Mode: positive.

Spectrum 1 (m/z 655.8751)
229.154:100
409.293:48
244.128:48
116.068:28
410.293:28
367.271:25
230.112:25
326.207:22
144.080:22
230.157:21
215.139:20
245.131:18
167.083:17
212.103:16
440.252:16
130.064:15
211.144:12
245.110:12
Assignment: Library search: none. No confident formula. Small ions: 116.068 C5H10NO2+. RT 416 s.

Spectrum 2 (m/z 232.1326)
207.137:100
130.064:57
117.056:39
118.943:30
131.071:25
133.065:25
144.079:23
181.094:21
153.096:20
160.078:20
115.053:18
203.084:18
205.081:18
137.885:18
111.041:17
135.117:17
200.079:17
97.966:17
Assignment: C14H18NO2+; most likely C14H17NO2 as [M+H]+. No structure assigned. Some main peaks are unassigned, so the spectrum may be mixed. RT 399 s.

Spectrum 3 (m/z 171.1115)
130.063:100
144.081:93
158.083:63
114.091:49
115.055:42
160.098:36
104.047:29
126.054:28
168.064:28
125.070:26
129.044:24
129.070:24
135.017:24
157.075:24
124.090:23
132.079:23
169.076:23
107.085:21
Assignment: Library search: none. No confident formula. Mass differences fit C2H7N to 126.054, C2H6O to 125.070. RT 326 s.

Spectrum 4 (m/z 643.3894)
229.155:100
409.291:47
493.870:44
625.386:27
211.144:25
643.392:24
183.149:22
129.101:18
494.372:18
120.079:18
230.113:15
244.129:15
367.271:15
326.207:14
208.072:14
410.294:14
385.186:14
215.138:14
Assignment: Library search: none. No confident formula. RT 356 s.

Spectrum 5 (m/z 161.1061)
144.078:100 C10H10N+ (loss of NH3)
105.068:97 C8H9+ (loss of C2H4N2)
115.052:50 C9H7+ (loss of CH6N2)
143.071:49
103.052:32 C8H7+ (loss of C2H6N2)
117.057:21
117.068:14 C9H9+ (loss of CH4N2)
132.081:14 C9H10N+ (loss of CH3N)
128.045:13
118.058:13
145.082:12
105.043:12 C6H5N2+ (loss of C4H8)
127.052:12
116.059:10
144.117:8
98.965:8
100.941:7
125.095:7
Assignment: C10H13N2+; most likely C10H12N2 as [M+H]+. No structure assigned. A better scan would help confirm this. (p = 0.71). RT 350 s.
Candidates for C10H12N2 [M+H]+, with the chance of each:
Anatabine, C1=CCC(c2cccnc2)NC1: 0.06
Tryptamine, NCCc1c[nH]c2ccccc12: 0.05
2-(1H-indol-2-yl)ethanamine, NCCc1cc2ccccc2[nH]1: 0.03
other: 0.86

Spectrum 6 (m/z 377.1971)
144.079:100 C10H10N+
217.097:66
200.070:48 C12H10NO2+ (loss of C10H15N3)
145.083:10
161.107:9 C10H13N2+
218.100:8
201.073:6
173.128:5 C8H17N2O2+
172.075:4 C11H10NO+
244.129:3
147.075:3
201.123:2
Assignment: Ion formula probably C22H25N4O2+. (p = 0.59). RT 289 s.

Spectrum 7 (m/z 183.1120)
155.117:100 C8H15N2O+ (loss of CO)
112.062:91
97.968:64
127.123:31 C7H15N2+ (loss of C2O2)
98.096:28 C6H12N+ (loss of C3H3NO2)
113.964:26
127.051:22
99.054:20 C4H7N2O+ (loss of C5H8O)
181.075:20
118.943:18
100.932:18
100.111:18 C6H14N+ (loss of C3HNO2)
129.064:17 C5H9N2O2+ (loss of C4H6)
125.070:16 C6H9N2O+ (loss of C3H6O)
121.029:16
103.053:16 C8H7+ (loss of CH8N2O2)
121.075:15 C7H9N2+ (loss of C2H6O2)
107.081:14 C3H11N2O2+ (loss of C6H4)
Assignment: Ion formula probably C9H15N2O2+. (p = 0.57). RT 232 s.

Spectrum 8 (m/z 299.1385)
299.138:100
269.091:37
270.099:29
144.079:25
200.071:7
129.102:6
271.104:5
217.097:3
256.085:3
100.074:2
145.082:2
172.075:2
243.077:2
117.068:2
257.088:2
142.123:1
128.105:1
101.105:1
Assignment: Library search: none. Formula candidates: C17H19N2O3+ (score 0.47, explains 84%). RT 366 s.

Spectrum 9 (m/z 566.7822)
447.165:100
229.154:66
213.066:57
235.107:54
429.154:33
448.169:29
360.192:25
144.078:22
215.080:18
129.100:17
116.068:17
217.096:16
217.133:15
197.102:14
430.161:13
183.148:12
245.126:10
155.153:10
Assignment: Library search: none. No confident formula. Small ions: 155.153 C9H19N2+, 116.068 C5H10NO2+. RT 418 s.

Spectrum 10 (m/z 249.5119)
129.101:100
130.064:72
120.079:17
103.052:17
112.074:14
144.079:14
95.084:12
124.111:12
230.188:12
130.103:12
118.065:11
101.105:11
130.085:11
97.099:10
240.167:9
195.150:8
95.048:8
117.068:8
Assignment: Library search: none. No confident formula. RT 385 s.

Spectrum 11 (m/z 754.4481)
360.191:100
296.196:32
754.450:28 precursor
197.128:28 C10H17N2O2+
263.138:23
361.194:20
395.265:16
169.133:9 C9H17N2O+
244.129:9
229.153:7 C11H21N2O3+
367.268:6
215.137:6 C10H19N2O3+
396.268:5
492.315:5
326.206:4
116.068:4
183.149:4
297.199:4
Assignment: C39H60N7O8+; most likely C39H59N7O8 as [M+H]+. No structure assigned. (p = 0.87). RT 352 s.
Candidates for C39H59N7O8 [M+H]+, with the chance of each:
CC(C)C(N)C(=O)N1CCCC1C(=O)NC(C(=O)NC(C(=O)N1CCCC1C(=O)N1CCCC1C(=O)NC(Cc1ccccc1)C(=O)O)C(C)C)C(C)C (in silico): 0.12
other: 0.88

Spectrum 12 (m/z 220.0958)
121.027:100 C7H5O2+ (loss of C5H9NO)
120.079:17 C8H10N+ (loss of C4H4O3)
100.074:12 C5H10NO+ (loss of C7H4O2)
122.030:9
103.054:4 C8H7+ (loss of C4H7NO3)
121.083:3
146.094:3
105.067:3
111.042:2
Assignment: Ion formula probably C12H14NO3+. (p = 0.80). RT 226 s.

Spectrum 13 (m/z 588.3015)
229.155:100
116.069:100 C5H10NO2+
211.142:68 C11H19N2O2+
263.138:65
230.114:54
215.138:52 C10H19N2O3+
244.129:49
144.079:49 C10H10N+
183.149:49 C10H19N2O+
217.134:45 C13H17N2O+
360.191:43
120.080:34 C8H10N+
129.102:29 C6H13N2O+
130.063:26 C9H8N+
227.105:26 C15H15O2+
326.206:24
455.269:22
342.180:22
Assignment: Ion formula probably C24H42N7O10+. The call may need more than this one scan. (p = 0.54). RT 378 s.

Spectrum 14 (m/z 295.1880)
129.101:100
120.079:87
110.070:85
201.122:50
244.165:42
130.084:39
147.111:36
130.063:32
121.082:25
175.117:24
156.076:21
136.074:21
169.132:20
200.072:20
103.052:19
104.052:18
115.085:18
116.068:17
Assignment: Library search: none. No confident formula. Small ions: 116.068 C5H10NO2+, 115.085 C5H11N2O+. RT 235 s.

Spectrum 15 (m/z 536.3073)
223.143:100 C12H19N2O2+
326.170:71
167.154:54 C10H19N2+
195.149:48 C11H19N2O+
536.308:29 precursor
229.117:20 C10H17N2O4+
98.095:19 C6H12N+
224.147:15
244.129:14
327.174:12
110.069:10 C5H8N3+
244.167:10 C16H22NO+
183.150:9
217.118:8
230.118:8
314.169:7
217.134:7 C13H17N2O+
329.185:7
Assignment: Ion formula probably C26H42N5O7+. The call may need more than this one scan. (p = 0.59). RT 260 s.

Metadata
Organism or sample type: Xenorhabdus
Instrument: impact
Preparation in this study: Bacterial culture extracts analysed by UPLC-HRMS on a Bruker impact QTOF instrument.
Study: Xenorhabdus Photorhabdus GoetheUni
